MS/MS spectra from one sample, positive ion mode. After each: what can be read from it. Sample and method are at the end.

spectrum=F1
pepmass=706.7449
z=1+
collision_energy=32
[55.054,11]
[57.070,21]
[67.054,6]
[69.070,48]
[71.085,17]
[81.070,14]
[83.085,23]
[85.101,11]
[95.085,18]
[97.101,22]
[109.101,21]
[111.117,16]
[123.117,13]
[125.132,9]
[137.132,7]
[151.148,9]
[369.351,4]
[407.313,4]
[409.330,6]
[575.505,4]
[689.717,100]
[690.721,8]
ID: Neutral losses: NH3 to 689.717. Small ions: 151.148 C11H19+, 137.132 C10H17+, 125.132 C9H17+, 111.117 C8H15+, 109.101 C8H13+, 97.101 C7H13+, 95.085 C7H11+, 85.101 C6H13+, 83.085 C6H11+, 81.070 C6H9+, 71.085 C5H11+, 69.070 C5H9+, 67.054 C5H7+, 57.070 C4H9+, 55.054 C4H7+. No formula scored well. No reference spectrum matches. tR 559 s.

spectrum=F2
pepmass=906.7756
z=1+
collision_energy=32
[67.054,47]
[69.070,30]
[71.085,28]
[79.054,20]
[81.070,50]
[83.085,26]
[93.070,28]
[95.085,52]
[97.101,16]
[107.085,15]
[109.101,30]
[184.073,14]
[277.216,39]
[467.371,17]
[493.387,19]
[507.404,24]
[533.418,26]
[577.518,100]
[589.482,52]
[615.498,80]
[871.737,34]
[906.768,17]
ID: Tentative composition C55H104NO8+. tR 560 s.
Assigned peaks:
906.768 precursor
871.737 C55H99O7+ loss of H2O + NH3
589.482 C37H65O5+
577.518 C37H69O4+
533.418 C33H57O5+
507.404 C31H55O5+
493.387 C30H53O5+
467.371 C28H51O5+
277.216 C18H29O2+
184.073 C9H12O4+•
109.101 C8H13+
107.085 C8H11+
97.101 C7H13+
95.085 C7H11+
93.070 C7H9+
83.085 C6H11+
81.070 C6H9+
79.054 C6H7+
71.085 C5H11+
69.070 C5H9+
67.054 C5H7+

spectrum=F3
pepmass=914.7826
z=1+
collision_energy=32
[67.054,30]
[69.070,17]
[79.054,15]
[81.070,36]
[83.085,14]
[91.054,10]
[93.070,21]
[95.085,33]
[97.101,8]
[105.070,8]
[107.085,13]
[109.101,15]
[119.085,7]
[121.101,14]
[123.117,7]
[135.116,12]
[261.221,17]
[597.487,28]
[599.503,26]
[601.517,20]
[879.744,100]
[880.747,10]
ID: Ion C57H104NO7+, likely [M+NH4]+ of C57H100O7; structure open. Class: Glycerolipids. tR 560 s.
Assigned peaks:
879.744 C57H99O6+ loss of H2O + NH3
601.517 C39H69O4+
599.503 C39H67O4+
597.487 C39H65O4+
261.221 C18H29O+
135.116 C10H15+
119.085 C9H11+
109.101 C8H13+
107.085 C8H11+
105.070 C8H9+
97.101 C7H13+
95.085 C7H11+
93.070 C7H9+
91.054 C7H7+
83.085 C6H11+
81.070 C6H9+
79.054 C6H7+
69.070 C5H9+
67.054 C5H7+

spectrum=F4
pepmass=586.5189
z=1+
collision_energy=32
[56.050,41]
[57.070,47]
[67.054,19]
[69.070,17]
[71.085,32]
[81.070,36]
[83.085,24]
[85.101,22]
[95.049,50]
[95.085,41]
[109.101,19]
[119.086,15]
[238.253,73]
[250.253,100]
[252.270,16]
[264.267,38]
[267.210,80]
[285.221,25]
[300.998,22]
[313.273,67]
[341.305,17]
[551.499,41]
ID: Tentative composition C38H68NO3+. Another ion of the same compound would help confirm this. tR 560 s.
Assigned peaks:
341.305 C21H41O3+
313.273 C19H37O3+
285.221 C20H29O+
267.210 C20H27+
264.267 C18H34N+
252.270 C17H34N+
250.253 C17H32N+
238.253 C16H32N+
119.086 C9H11+
109.101 C8H13+
95.085 C7H11+
95.049 C6H7O+
85.101 C6H13+
83.085 C6H11+
81.070 C6H9+
71.085 C5H11+
69.070 C5H9+
67.054 C5H7+
57.070 C4H9+

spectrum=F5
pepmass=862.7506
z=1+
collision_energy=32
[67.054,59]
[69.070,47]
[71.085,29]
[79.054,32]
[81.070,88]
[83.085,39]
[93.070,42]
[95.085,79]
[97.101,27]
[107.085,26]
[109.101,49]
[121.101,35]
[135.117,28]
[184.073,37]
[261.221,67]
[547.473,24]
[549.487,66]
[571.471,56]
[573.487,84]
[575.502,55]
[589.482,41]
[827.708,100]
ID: Neutral losses: H2O + NH3 to 827.708. Small ions: 135.117 C10H15+, 109.101 C8H13+, 107.085 C8H11+, 97.101 C7H13+, 95.085 C7H11+, 93.070 C7H9+, 83.085 C6H11+, 81.070 C6H9+, 79.054 C6H7+, 71.085 C5H11+, 69.070 C5H9+, 67.054 C5H7+. No formula scored well. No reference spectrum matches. tR 561 s.

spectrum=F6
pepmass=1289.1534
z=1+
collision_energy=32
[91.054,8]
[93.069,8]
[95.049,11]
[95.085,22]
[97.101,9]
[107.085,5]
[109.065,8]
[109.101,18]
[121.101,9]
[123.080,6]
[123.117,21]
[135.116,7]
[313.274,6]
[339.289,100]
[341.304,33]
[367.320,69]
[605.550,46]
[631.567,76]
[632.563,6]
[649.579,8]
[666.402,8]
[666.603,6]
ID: Small ions: 135.116 C10H15+, 109.101 C8H13+, 97.101 C7H13+, 95.085 C7H11+, 93.069 C7H9+, 91.054 C7H7+. No formula scored well. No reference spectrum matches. tR 561 s.

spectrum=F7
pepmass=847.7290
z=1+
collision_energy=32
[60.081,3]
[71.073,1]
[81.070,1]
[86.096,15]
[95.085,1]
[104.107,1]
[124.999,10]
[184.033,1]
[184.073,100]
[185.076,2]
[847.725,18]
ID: Tentative composition C48H100N2O7P+. tR 562 s.
Assigned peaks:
847.725 precursor
184.073 C5H15NO4P+
124.999 C2H6O4P+
86.096 C5H12N+

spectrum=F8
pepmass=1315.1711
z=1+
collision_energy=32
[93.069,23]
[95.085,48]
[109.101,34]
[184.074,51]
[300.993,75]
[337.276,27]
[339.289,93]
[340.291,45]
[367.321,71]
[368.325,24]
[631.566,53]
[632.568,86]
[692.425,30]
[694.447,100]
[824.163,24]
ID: Small ions: 109.101 C8H13+, 95.085 C7H11+, 93.069 C7H9+. No formula scored well. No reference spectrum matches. tR 562 s.

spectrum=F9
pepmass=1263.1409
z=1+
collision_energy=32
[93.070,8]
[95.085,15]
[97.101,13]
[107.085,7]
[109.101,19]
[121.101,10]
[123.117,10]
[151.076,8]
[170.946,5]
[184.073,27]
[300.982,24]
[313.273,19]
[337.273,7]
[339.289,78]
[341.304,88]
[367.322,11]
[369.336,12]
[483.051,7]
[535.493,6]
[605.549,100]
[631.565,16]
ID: The ion is C78H152NO10+. Class: Glycerolipids. Another ion of the same compound would help confirm this. tR 563 s.
Assigned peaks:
369.336 C23H45O3+
367.322 C23H43O3+
341.304 C21H41O3+
339.289 C21H39O3+
337.273 C21H37O3+
313.273 C19H37O3+
184.073 C9H12O4+•
109.101 C8H13+
107.085 C8H11+
97.101 C7H13+
95.085 C7H11+
93.070 C7H9+

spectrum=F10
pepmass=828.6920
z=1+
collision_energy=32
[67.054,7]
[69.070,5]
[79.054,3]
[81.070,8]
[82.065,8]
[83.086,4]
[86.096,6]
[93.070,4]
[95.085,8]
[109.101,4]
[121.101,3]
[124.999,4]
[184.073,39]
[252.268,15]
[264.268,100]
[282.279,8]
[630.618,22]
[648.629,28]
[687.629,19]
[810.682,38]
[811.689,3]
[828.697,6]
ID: Neutral losses: H2O to 810.682, C6H12O6 to 648.629. Small ions: 95.085 C7H11+, 86.096 C5H12N+, 82.065 C5H8N+, 81.070 C6H9+, 69.070 C5H9+, 67.054 C5H7+. No formula scored well. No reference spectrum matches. tR 563 s.

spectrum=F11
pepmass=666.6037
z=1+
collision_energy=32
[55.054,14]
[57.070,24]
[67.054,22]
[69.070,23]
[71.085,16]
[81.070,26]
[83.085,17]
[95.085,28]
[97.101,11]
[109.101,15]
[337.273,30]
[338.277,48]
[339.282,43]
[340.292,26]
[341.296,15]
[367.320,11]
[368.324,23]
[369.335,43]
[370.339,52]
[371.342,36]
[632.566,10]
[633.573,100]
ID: The ion is C41H80NO5+. tR 563 s.

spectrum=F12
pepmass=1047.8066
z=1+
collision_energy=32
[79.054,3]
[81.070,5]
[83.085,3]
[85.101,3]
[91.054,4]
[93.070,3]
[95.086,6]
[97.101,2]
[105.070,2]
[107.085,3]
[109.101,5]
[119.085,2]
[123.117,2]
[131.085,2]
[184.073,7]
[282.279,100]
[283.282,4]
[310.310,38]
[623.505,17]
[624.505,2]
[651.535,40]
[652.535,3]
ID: Small ions: 95.086 C7H11+, 81.070 C6H9+. No formula scored well. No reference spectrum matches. tR 564 s.

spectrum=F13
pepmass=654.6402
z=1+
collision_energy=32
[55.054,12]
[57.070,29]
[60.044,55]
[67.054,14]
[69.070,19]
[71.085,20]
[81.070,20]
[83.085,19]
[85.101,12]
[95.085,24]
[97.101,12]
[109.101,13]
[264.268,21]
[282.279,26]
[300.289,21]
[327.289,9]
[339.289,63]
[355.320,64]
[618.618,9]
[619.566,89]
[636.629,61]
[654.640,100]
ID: The ion is C41H84NO4+. Class: Sphingolipids. The spectrum may be mixed. tR 565 s.
Assigned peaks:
654.640 precursor
636.629 C41H82NO3+ loss of H2O
618.618 C41H80NO2+ loss of 2 H2O
355.320 C22H43O3+
339.289 C21H39O3+
327.289 C20H39O3+
300.289 C18H38NO2+
282.279 C18H36NO+
264.268 C18H34N+
109.101 C8H13+
97.101 C7H13+
95.085 C7H11+
85.101 C6H13+
83.085 C6H11+
81.070 C6H9+
71.085 C5H11+
69.070 C5H9+
67.054 C5H7+
60.044 C2H6NO+
57.070 C4H9+
55.054 C4H7+

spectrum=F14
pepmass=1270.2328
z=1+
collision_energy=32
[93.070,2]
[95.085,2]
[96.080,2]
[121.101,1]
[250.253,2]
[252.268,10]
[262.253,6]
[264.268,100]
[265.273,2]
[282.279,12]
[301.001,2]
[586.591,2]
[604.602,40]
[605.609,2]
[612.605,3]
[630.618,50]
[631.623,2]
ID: Tentative composition C80H162N2NaO6+. Another ion of the same compound would help confirm this. tR 565 s.
Assigned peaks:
282.279 C18H36NO+
264.268 C18H34N+
262.253 C18H32N+
252.268 C17H34N+

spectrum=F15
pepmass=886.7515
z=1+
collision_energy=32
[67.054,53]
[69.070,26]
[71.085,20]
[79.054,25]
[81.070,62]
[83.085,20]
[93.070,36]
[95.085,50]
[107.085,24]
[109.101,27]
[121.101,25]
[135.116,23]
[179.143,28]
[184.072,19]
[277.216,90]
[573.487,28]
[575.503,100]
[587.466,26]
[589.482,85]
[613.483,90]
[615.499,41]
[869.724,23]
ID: Tentative composition C55H100NO7+. tR 565 s.
Assigned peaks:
869.724 C55H97O7+ loss of NH3
615.499 C39H67O5+
613.483 C39H65O5+
589.482 C37H65O5+
587.466 C37H63O5+
575.503 C37H67O4+
573.487 C37H65O4+
277.216 C18H29O2+
184.072 C9H12O4+•
179.143 C12H19O+
135.116 C10H15+
109.101 C8H13+
107.085 C8H11+
95.085 C7H11+
93.070 C7H9+
83.085 C6H11+
81.070 C6H9+
79.054 C6H7+
71.085 C5H11+
69.070 C5H9+
67.054 C5H7+

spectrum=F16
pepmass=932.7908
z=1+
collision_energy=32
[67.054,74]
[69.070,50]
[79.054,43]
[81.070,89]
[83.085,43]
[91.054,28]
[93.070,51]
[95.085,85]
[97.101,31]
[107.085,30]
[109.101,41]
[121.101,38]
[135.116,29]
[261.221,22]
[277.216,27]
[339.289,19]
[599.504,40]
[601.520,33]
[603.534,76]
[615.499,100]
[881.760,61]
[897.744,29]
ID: Tentative composition C57H106NO8+. tR 566 s.
Assigned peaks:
615.499 C39H67O5+
603.534 C39H71O4+
601.520 C39H69O4+
599.504 C39H67O4+
339.289 C21H39O3+
277.216 C18H29O2+
261.221 C18H29O+
135.116 C10H15+
109.101 C8H13+
107.085 C8H11+
97.101 C7H13+
95.085 C7H11+
93.070 C7H9+
91.054 C7H7+
83.085 C6H11+
81.070 C6H9+
79.054 C6H7+
69.070 C5H9+
67.054 C5H7+

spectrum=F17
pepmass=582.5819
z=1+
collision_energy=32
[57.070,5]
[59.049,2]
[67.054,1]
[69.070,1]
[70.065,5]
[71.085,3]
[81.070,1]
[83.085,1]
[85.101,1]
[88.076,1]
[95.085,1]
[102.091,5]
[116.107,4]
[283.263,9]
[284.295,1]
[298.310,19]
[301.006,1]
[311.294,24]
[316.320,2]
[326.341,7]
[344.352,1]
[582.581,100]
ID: Candidate ion formulas, none certain: C37H76NO3+ (score 0.82, explains 97%). Top candidate: [M+H]+ of C37H75NO3. Assuming C37H76NO3+: assigned ions: 326.341 C21H44NO+, 316.320 C19H42NO2+, 311.294 C20H39O2+, 298.310 C19H40NO+, 283.263 C18H35O2+, 116.107 C6H14NO+, 102.091 C5H12NO+, 95.085 C7H11+, 85.101 C6H13+, 83.085 C6H11+, 81.070 C6H9+, 71.085 C5H11+, 70.065 C4H8N+, 69.070 C5H9+, 59.049 C3H7O+, 57.070 C4H9+. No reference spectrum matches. tR 566 s.

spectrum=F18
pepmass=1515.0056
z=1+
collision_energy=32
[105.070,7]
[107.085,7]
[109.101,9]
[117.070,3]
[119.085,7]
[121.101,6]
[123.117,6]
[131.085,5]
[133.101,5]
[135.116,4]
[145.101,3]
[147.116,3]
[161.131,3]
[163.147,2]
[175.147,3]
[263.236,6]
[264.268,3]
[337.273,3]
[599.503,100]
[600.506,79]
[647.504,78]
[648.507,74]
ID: Tentative composition C85H146NO17P2+. Some main peaks are unassigned, so the spectrum may be mixed. tR 566 s.

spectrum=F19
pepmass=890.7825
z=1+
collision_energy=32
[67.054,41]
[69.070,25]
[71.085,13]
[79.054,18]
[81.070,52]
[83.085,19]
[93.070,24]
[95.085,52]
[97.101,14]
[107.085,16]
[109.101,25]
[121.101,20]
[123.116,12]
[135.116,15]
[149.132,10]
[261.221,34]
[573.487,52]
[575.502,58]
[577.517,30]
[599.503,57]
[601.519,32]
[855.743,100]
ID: Ion C55H104NO7+, likely [M+NH4]+ of C55H100O7; structure open. Class: Glycerolipids. tR 567 s.
Assigned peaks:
855.743 C55H99O6+ loss of H2O + NH3
601.519 C39H69O4+
577.517 C37H69O4+
575.502 C37H67O4+
573.487 C37H65O4+
261.221 C18H29O+
149.132 C11H17+
135.116 C10H15+
109.101 C8H13+
107.085 C8H11+
97.101 C7H13+
95.085 C7H11+
93.070 C7H9+
83.085 C6H11+
81.070 C6H9+
79.054 C6H7+
71.085 C5H11+
69.070 C5H9+
67.054 C5H7+

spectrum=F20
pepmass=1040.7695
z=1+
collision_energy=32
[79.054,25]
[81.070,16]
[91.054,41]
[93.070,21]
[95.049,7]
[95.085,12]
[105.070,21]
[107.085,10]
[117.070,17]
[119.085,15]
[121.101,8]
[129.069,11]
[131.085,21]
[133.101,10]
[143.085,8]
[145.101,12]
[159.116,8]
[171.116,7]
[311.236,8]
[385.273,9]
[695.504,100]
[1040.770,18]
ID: Tentative composition C69H102NO6+. tR 567 s.
Assigned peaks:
1040.770 precursor
695.504 C47H67O4+
385.273 C25H37O3+
311.236 C22H31O+
171.116 C13H15+
159.116 C12H15+
145.101 C11H13+
143.085 C11H11+
133.101 C10H13+
131.085 C10H11+
129.069 C10H9+
119.085 C9H11+
117.070 C9H9+
107.085 C8H11+
105.070 C8H9+
95.085 C7H11+
95.049 C6H7O+
93.070 C7H9+
91.054 C7H7+
81.070 C6H9+
79.054 C6H7+

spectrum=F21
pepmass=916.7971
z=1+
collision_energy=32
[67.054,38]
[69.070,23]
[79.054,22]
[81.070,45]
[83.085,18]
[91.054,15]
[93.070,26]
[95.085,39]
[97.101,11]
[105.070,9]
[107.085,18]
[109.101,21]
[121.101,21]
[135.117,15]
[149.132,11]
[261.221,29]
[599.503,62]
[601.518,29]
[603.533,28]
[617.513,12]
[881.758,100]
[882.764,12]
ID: Tentative composition C57H106NO7+. tR 568 s.
Assigned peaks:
881.758 C57H101O6+ loss of H2O + NH3
617.513 C39H69O5+
603.533 C39H71O4+
601.518 C39H69O4+
599.503 C39H67O4+
261.221 C18H29O+
149.132 C11H17+
135.117 C10H15+
109.101 C8H13+
107.085 C8H11+
105.070 C8H9+
97.101 C7H13+
95.085 C7H11+
93.070 C7H9+
91.054 C7H7+
83.085 C6H11+
81.070 C6H9+
79.054 C6H7+
69.070 C5H9+
67.054 C5H7+

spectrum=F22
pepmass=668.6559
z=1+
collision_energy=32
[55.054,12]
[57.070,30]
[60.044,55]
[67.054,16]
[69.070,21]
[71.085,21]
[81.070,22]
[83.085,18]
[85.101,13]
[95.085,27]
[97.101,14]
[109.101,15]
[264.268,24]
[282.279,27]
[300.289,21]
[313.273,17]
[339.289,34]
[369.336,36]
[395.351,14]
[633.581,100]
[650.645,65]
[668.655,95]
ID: Tentative composition C42H86NO4+. tR 569 s.
Assigned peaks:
668.655 precursor
650.645 C42H84NO3+ loss of H2O
369.336 C23H45O3+
339.289 C21H39O3+
313.273 C19H37O3+
300.289 C18H38NO2+
282.279 C18H36NO+
264.268 C18H34N+
109.101 C8H13+
97.101 C7H13+
95.085 C7H11+
85.101 C6H13+
83.085 C6H11+
81.070 C6H9+
71.085 C5H11+
69.070 C5H9+
67.054 C5H7+
60.044 C2H6NO+
57.070 C4H9+
55.054 C4H7+

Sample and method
Organism: Mus musculus
Instrument: Thermo Q Exactive HF hybrid Orbitrap
Material: liver
Medium: standard chow diet
Title: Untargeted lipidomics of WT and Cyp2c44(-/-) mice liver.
